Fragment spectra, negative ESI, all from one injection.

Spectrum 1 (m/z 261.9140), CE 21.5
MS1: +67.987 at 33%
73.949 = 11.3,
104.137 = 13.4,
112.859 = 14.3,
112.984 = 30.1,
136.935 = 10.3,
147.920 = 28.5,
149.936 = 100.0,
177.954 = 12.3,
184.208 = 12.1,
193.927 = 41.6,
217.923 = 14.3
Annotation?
Reads as inorganic or metal-containing ion. Retention 23.4 min.

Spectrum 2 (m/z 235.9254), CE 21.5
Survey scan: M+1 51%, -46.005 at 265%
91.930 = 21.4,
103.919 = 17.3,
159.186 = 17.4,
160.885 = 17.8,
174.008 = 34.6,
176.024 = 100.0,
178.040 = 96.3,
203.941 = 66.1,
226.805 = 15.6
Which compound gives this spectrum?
Reads as inorganic or metal-containing ion. This scan alone may not settle the call. Retention 23.3 min.

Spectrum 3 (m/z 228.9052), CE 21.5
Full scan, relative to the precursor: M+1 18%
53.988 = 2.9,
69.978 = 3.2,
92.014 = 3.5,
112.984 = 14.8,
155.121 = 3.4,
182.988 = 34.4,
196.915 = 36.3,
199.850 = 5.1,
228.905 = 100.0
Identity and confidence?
Reads as inorganic or metal-containing ion. Retention 23.3 min.

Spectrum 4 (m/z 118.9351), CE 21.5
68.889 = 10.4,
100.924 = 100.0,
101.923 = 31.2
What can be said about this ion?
Reads as inorganic or metal-containing ion. This scan alone may not settle the call. The spectrum may be mixed. Retention 23.3 min.

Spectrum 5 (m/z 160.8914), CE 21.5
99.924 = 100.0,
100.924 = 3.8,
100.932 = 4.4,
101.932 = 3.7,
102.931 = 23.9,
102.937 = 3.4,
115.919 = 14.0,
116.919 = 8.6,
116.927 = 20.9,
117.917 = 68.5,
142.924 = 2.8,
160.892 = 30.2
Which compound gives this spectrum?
Reads as inorganic or metal-containing ion. The spectrum may be mixed. Retention 23.4 min.

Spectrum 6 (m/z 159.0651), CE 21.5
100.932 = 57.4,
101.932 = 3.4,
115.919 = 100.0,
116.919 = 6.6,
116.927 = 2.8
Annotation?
Reads as inorganic or metal-containing ion. The spectrum may be mixed. Retention 23.3 min.

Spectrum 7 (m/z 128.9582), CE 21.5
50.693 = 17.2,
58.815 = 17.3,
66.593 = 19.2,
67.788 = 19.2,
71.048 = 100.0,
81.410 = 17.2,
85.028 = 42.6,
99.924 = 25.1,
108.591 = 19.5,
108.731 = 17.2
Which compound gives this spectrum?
Reads as inorganic or metal-containing ion. This scan alone may not settle the call. The spectrum may be mixed. Retention 23.4 min.

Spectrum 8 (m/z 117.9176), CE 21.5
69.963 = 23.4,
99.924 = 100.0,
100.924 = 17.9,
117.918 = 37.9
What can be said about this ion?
Reads as inorganic or metal-containing ion. The spectrum may be mixed. Retention 23.3 min.

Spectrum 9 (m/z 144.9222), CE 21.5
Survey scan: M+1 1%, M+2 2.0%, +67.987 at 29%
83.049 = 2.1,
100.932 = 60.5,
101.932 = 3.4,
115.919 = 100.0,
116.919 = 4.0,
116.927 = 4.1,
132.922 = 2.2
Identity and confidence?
Reads as inorganic or metal-containing ion. Retention 23.3 min.

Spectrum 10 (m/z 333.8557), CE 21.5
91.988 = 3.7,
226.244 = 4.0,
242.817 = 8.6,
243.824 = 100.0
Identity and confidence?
Reads as inorganic or metal-containing ion. Retention 23.4 min.

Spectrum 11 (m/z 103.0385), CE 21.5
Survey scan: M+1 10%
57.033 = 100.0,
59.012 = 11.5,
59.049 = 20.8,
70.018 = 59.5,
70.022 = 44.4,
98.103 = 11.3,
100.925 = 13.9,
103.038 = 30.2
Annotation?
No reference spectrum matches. No formula scored well. Mass differences fit CO2 to 59.049, CH2O2 to 57.033. Retention 23.4 min.

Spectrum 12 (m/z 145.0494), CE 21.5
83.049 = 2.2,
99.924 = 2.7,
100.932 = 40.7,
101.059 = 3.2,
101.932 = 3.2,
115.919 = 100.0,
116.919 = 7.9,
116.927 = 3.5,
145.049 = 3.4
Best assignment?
Reads as inorganic or metal-containing ion. The spectrum may be mixed. Retention 23.3 min.

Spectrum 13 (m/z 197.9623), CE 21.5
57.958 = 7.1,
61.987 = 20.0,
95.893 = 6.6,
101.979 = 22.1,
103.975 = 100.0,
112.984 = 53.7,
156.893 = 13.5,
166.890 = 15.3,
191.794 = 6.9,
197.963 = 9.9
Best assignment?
Reads as inorganic or metal-containing ion. Retention 23.4 min.

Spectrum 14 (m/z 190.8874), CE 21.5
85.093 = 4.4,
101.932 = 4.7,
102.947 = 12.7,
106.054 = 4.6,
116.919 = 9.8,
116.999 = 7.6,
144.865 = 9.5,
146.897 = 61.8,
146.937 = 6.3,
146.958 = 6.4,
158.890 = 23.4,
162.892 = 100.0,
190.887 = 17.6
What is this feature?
Reads as inorganic or metal-containing ion. The spectrum may be mixed. Retention 23.3 min.

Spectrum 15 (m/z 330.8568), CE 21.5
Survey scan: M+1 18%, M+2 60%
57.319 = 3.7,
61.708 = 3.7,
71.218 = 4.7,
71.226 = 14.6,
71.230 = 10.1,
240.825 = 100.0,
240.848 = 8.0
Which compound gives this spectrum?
Reads as inorganic or metal-containing ion. This scan alone may not settle the call. Retention 23.3 min.

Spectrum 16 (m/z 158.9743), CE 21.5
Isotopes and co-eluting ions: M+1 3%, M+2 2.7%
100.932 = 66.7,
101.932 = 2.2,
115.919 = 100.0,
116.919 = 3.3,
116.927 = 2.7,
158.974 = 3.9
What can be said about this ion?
Reads as inorganic or metal-containing ion. Retention 23.3 min.

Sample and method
Sample origin: Solanum lycopersicum
Instrument: Thermo Q Exactive Plus Orbitrap
Sample metadata: extract: isopropanol/chloroform/methanol lipid extraction; treatment: control (no waterlogging); strain: Moneymaker; method: C30 reversed phase, negative mode; material: roots; chromatography: Reversed phase; Thermo Accucore C30 (150 x 2.1mm,2.6um)
Dataset: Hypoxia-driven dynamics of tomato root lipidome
